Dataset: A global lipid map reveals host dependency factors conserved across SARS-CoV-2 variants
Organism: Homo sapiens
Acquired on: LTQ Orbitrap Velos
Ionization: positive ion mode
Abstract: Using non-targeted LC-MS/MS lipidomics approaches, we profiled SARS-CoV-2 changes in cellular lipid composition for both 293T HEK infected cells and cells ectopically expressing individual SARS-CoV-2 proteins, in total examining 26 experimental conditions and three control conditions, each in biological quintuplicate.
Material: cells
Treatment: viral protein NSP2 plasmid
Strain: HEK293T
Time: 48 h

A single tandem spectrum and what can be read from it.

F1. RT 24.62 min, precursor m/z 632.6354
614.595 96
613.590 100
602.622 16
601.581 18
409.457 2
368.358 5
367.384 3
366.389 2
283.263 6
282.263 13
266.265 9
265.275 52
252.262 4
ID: Likely inorganic or metal-containing ion. Confidence 0.80.
